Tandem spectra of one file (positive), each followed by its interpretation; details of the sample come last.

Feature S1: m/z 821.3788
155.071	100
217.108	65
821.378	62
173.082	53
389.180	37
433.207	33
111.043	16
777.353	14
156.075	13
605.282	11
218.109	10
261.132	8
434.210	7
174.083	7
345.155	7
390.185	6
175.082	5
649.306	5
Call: Ion formula probably C38H61O19+. (p = 0.58). Retention time: 362 s.
Structure candidates for C38H60O19 [M+H]+, most likely first: 0.18 O=C1CCCCC(=O)OCCOCCOC(=O)CCCCC(=O)OCCOC(=O)CCCCC(=O)OCCOCCOC(=O)CCCCC(=O)OCCOCCO1 (in silico); 0.82 none of these
Assigned peaks: 821.378: precursor; 777.353: C36H57O18+ (loss of C2H4O); 649.306: C30H49O15+; 605.282: C28H45O14+; 389.180: C18H29O9+; 345.155: C16H25O8+; 261.132: C12H21O6+; 217.108: C10H17O5+; 173.082: C8H13O4+; 155.071: C8H11O3+; 111.043: C6H7O2+

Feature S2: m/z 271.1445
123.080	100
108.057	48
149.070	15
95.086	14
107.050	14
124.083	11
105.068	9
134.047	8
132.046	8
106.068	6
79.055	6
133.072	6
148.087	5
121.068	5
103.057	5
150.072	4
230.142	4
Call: Low-mass fragments fit 95.086 C7H11+, 79.055 C6H7+. Retention time: 366 s.

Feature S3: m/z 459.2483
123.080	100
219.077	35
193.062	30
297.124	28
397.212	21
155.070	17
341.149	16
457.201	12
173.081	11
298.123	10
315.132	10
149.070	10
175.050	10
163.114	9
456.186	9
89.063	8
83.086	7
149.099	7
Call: Low-mass fragments fit 83.086 C6H11+. Formula candidates: C25H35N2O6+ (85% of fragment height). Retention time: 371 s.

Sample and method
Instrument: maXis
Sample: method: C18 reversed phase, positive mode, LC-MS/MS, maXis Impact; run type: blank
Dataset: Swab background analysis of catchall buccal swabs
Keywords: Swab background
MassIVE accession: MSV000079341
